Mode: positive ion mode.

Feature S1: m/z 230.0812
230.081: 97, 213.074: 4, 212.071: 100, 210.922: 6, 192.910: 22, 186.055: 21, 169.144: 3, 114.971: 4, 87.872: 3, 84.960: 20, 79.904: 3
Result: Ion formula probably C13H12NO3+. Retention 70 s.
Assigned peaks: 230.081 precursor | 212.071 C13H10NO2+ loss of H2O | 186.055 C11H8NO2+ loss of C2H4O

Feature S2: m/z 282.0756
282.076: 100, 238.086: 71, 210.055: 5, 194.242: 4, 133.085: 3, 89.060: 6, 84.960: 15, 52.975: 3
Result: Ion C16H12NO4+, likely [M+H]+ of C16H11NO4; structure open. A better scan would help confirm this. Retention 74 s.
Assigned peaks: 282.076 precursor | 238.086 C15H12NO2+ loss of CO2 | 210.055 C13H8NO2+ loss of C3H4O2

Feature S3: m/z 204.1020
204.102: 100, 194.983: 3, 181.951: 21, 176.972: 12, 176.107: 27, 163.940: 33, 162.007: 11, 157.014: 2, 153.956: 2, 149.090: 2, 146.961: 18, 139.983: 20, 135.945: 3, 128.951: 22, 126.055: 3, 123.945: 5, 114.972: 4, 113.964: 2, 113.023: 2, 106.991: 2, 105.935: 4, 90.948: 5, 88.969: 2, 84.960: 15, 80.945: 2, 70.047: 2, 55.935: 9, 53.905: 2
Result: Ion formula probably C12H14NO2+. Some main peaks are unassigned, so the spectrum may be mixed. Retention 78 s.

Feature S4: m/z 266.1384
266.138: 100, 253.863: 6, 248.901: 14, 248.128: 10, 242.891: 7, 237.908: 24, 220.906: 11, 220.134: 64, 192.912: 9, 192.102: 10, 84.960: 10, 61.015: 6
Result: Losses from the precursor: H2O to 248.128, CH2O2 to 220.134. Retention 80 s.

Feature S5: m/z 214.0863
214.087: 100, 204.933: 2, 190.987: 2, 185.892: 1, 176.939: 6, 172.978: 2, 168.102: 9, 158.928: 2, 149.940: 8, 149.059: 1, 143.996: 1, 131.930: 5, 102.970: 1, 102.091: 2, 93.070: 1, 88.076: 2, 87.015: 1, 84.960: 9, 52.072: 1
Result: Likely inorganic or metal-containing ion. Retention 84 s.

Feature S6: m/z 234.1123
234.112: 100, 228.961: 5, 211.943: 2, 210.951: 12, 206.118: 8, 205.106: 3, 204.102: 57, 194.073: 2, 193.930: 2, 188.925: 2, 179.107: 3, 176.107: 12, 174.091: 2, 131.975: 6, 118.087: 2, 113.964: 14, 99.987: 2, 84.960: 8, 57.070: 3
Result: Ion formula probably C13H16NO3+. This spectrum alone may not be enough to confirm it. Retention 84 s.
Assigned peaks: 234.112 precursor | 206.118 C12H16NO2+ loss of CO | 204.102 C12H14NO2+ loss of CH2O | 179.107 C11H15O2+ loss of C2HNO | 176.107 C11H14NO+ loss of C2H2O2 | 57.070 C4H9+ loss of C9H7NO3

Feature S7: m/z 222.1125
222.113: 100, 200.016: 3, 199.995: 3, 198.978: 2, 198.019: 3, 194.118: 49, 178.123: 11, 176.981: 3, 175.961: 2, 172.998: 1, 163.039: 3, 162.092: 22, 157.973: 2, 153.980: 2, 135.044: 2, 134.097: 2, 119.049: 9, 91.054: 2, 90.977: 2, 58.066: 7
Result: Ion C12H16NO3+, likely [M+H]+ of C12H15NO3; structure open. Retention 91 s.
Assigned peaks: 222.113 precursor | 194.118 C11H16NO2+ loss of CO | 178.123 C11H16NO+ loss of CO2 | 163.039 C9H7O3+ loss of C3H9N | 162.092 C10H12NO+ loss of C2H4O2 | 135.044 C8H7O2+ loss of C4H9NO | 119.049 C8H7O+ loss of C4H9NO2 | 91.054 C7H7+ loss of C5H9NO3 | 58.066 C3H8N+ loss of C9H8O3
Ranked candidates for C12H15NO3 [M+H]+: 0.12 C=C1CN2C(=O)CC3(CC3)C2(C(=O)OC)C1 | 0.06 3-ethyl-5-methoxy-3-methyl-4H-1,4-benzoxazin-2-one, CCC1(C)Nc2c(OC)cccc2OC1=O | 0.05 CC12CN3CC(C)(C1=O)C(=O)C(C)(C3)C2=O | 0.77 none of these

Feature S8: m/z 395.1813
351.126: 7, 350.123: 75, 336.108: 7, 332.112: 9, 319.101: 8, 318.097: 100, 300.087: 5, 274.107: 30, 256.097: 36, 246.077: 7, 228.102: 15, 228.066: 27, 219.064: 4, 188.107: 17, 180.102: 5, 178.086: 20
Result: Losses from the precursor: C2H7N to 350.123. Retention 94 s.

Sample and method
MS platform: Q Exactive
Preparation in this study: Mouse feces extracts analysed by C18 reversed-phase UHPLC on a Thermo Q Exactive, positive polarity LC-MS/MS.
Run type: standard
Title: SEED - Fpr1
Tags: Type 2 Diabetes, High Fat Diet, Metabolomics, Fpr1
